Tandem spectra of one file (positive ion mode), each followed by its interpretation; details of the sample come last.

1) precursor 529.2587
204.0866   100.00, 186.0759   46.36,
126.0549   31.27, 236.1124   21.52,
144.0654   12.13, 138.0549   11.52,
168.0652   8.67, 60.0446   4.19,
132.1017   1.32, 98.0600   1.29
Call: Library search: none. Formula candidates: C21H41N2O13+ 0.40. Low-mass fragments fit 168.0652 C8H10NO3+, 144.0654 C6H10NO3+, 138.0549 C7H8NO2+, 126.0549 C6H8NO2+. tR 1.6 min.

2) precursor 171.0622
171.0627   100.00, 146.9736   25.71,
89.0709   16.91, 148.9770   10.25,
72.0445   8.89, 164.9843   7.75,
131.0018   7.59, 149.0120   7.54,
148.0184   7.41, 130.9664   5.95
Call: Ion formula C6H12NaO4+; adduct and structure open. This ion alone may not settle the call. tR 1.8 min.

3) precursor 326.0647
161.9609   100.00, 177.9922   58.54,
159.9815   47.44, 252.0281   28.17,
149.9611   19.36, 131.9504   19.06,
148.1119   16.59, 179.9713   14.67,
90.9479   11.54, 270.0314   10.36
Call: Reads as iron adduct ion (FeC10H22O8+). tR 1.9 min.

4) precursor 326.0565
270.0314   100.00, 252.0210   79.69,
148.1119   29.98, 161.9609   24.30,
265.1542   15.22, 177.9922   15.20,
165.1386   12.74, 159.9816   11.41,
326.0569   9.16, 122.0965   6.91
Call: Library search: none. Formula: undetermined. Low-mass fragments fit 122.0965 C8H12N+. tR 1.8 min.

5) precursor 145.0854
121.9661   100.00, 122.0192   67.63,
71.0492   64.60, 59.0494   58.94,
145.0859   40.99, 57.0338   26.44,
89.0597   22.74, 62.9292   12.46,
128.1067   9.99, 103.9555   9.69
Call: Best ion formula, uncertain: C7H13O3+. tR 1.9 min.

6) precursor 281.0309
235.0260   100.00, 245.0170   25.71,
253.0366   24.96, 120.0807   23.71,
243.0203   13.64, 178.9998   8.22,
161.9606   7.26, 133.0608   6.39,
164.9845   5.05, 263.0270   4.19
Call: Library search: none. Formula candidates: C12H10ClN2O4+ 0.69. The first would be C12H9ClN2O4 as [M+H]+. If C12H10ClN2O4+: fragments: 253.0366 C11H10ClN2O3+, 235.0260 C11H8ClN2O2+, 178.9998 C8H4ClN2O+. Precursor loses CO to 253.0366, CH2O2 to 235.0260. tR 1.8 min.

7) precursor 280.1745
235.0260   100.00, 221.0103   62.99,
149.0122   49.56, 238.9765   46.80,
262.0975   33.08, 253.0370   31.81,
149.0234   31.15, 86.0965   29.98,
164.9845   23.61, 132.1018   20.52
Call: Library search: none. Formula: undetermined. Low-mass fragments fit 132.1018 C6H14NO2+, 86.0965 C5H12N+. tR 1.6 min.

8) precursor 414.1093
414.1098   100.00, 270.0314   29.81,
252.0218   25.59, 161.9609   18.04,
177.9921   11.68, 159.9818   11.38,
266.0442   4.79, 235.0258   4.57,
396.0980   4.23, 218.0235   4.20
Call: Reads as iron adduct ion (FeC15H31O7Cl+). tR 1.9 min.

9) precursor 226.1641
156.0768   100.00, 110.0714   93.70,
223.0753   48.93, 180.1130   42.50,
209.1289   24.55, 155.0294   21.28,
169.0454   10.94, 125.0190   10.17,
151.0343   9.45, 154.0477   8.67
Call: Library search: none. Formula: undetermined. tR 1.6 min.

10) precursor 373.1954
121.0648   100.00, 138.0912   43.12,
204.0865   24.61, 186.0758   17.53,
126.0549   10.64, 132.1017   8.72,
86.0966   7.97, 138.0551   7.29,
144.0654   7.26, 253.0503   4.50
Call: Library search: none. Formula candidates: C17H29N2O7+ 0.85. If C17H29N2O7+: main product ions: 204.0865 C8H14NO5+, 186.0758 C8H12NO4+, 144.0654 C6H10NO3+, 138.0912 C8H12NO+, 138.0551 C7H8NO2+, 132.1017 C6H14NO2+, 126.0549 C6H8NO2+, 121.0648 C8H9O+, 86.0966 C5H12N+. tR 1.6 min.

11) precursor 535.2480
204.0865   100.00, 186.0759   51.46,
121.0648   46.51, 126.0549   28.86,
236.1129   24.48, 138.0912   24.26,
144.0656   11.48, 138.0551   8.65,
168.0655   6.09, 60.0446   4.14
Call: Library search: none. Formula candidates: C23H39N2O12+ 0.90. If C23H39N2O12+: main product ions: 236.1129 C9H18NO6+, 204.0865 C8H14NO5+, 186.0759 C8H12NO4+, 168.0655 C8H10NO3+, 144.0656 C6H10NO3+, 138.0912 C8H12NO+, 138.0551 C7H8NO2+, 126.0549 C6H8NO2+, 121.0648 C8H9O+, 60.0446 C2H6NO+. tR 1.5 min.

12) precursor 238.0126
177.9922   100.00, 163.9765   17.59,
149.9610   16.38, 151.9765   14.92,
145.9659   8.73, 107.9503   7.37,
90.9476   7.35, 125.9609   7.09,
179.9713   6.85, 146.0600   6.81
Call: Reads as inorganic or metal-containing ion. tR 1.4 min.

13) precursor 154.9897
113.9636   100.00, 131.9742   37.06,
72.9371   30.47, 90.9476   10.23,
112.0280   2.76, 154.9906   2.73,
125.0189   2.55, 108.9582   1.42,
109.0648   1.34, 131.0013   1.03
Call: Reads as inorganic or metal-containing ion. tR 1.6 min.

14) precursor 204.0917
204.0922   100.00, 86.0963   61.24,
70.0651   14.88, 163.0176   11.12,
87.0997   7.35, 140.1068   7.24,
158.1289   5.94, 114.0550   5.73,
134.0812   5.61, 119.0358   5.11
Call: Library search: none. Formula: undetermined. Low-mass fragments fit 140.1068 C8H14NO+, 86.0963 C5H12N+, 70.0651 C4H8N+. tR 1.7 min.

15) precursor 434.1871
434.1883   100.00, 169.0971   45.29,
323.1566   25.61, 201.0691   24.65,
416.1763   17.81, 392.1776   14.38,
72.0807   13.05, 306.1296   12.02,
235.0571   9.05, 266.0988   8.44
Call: Ion C17H32N5O4S2+, likely [M+H]+ of C17H31N5O4S2; structure open. A better scan would help confirm this. tR 1.6 min.
Fragment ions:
72.0807: C4H10N+
169.0971: C8H13N2O2+
266.0988: C9H20N3O2S2+
306.1296: C12H24N3O2S2+
323.1566: C12H27N4O2S2+
392.1776: C15H30N5O3S2+ (C2H2O lost)
434.1883: C17H32N5O4S2+ (precursor)

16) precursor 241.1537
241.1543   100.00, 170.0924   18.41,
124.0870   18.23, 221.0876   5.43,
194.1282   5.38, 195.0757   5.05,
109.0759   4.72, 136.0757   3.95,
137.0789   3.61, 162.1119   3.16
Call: Best ion formula, uncertain: C12H21N2O3+. This spectrum alone may not be enough to confirm it. tR 1.8 min.

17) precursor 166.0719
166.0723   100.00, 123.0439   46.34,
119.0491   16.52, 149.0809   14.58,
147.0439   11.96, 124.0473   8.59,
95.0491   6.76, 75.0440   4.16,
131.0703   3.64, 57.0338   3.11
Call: Best ion formula, uncertain: C6H8N5O+. This spectrum alone may not be enough to confirm it. tR 1.4 min.

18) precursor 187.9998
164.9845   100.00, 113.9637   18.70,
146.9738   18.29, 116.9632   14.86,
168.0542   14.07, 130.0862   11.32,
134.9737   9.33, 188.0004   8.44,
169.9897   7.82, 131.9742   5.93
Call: Reads as inorganic or metal-containing ion. tR 1.5 min.

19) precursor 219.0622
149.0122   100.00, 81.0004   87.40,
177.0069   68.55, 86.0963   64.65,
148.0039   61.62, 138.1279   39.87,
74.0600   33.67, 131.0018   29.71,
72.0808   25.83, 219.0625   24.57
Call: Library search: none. Formula: undetermined. Low-mass fragments fit 86.0963 C5H12N+, 74.0600 C3H8NO+. tR 1.8 min.

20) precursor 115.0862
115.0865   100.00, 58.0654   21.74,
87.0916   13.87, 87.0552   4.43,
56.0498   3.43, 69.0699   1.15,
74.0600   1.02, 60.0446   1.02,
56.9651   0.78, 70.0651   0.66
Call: Tentatively 1,3-Dimethyl-2-imidazolidinone, CN1CCN(C)C1=O (C5H10N2O, [M+H]+). tR 1.5 min.
Candidates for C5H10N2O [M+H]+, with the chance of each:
1,3-Dimethyl-2-imidazolidinone, CN1CCN(C)C1=O: 0.67
1-methylpiperazin-2-one, CN1CCNCC1=O: 0.07
none of these: 0.26
Fragment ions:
56.0498: C3H6N+ (C2H5NO lost)
58.0654: C3H8N+ (C2H3NO lost)
60.0446: C2H6NO+ (C3H5N lost)
74.0600: C3H8NO+ (C2H3N lost)
87.0552: C3H7N2O+ (C2H4 lost)
87.0916: C4H11N2+ (CO lost)
115.0865: C5H11N2O+ (precursor)

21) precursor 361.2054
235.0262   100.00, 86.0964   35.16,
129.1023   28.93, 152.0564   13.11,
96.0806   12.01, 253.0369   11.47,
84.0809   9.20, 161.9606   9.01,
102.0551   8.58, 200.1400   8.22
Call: Ion formula C15H29N4O6+; adduct and structure open. A better scan would help confirm this. Some main peaks are unassigned, so the spectrum may be mixed. tR 1.8 min.

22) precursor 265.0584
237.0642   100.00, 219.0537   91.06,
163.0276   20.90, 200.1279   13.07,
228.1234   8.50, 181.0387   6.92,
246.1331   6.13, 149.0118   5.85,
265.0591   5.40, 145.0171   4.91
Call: Reads as metal adduct ion. tR 1.8 min.

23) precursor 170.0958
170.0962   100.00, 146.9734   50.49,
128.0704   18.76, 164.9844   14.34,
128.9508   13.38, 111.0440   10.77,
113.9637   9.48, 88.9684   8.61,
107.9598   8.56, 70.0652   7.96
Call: Best ion formula, uncertain: C12H12N+. Some main peaks are unassigned, so the spectrum may be mixed. tR 1.8 min.

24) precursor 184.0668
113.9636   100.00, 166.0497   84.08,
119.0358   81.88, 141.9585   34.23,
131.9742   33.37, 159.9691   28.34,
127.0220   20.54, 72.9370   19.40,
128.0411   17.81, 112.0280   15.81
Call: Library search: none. Formula: undetermined. tR 1.8 min.

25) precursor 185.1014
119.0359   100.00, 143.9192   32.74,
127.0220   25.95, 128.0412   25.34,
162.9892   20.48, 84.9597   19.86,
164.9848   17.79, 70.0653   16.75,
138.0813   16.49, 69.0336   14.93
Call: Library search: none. Formula: undetermined. Low-mass fragments fit 70.0653 C4H8N+, 69.0336 C4H5O+. tR 1.6 min.

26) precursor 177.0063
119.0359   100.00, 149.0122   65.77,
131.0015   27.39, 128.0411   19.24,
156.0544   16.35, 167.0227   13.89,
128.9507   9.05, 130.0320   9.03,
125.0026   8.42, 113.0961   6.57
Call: Reads as metal adduct ion. A better scan would help confirm this. tR 1.6 min.

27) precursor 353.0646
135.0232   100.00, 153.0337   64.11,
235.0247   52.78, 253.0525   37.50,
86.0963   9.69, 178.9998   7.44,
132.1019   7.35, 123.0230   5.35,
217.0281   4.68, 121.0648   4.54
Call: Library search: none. Formula: undetermined. Low-mass fragments fit 132.1019 C6H14NO2+, 86.0963 C5H12N+. tR 1.5 min.

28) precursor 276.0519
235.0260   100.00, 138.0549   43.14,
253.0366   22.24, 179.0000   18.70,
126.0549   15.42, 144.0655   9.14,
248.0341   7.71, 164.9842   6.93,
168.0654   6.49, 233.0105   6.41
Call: Reads as metal adduct ion. tR 1.8 min.

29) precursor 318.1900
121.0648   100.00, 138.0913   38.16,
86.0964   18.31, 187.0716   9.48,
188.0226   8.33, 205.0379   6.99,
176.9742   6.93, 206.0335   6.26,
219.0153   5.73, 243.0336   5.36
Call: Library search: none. Formula candidates: C15H28NO6+ 0.38. Low-mass fragments fit 138.0913 C8H12NO+, 121.0648 C8H9O+, 86.0964 C5H12N+. tR 1.4 min.

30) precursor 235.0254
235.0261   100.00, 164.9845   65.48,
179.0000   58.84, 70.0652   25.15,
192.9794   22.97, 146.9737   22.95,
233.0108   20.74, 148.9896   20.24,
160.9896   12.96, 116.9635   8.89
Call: Reads as iron adduct ion (FeC7H15O5+). tR 1.9 min.

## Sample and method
Sample origin: Panthera pardus
MS platform: Q Exactive
Preparation in this study: Feces (10% w/v in anaerobic PBS-glycerol) extracted overnight in 50% methanol; foods given in vitro pepsin/pancreatin digestion. Acquity UPLC I-Class coupled to Q Exactive Orbitrap, DDA.
Extract: 50% methanol
Method: LC-MS/MS, Q Exactive, DDA
Material: feces
Data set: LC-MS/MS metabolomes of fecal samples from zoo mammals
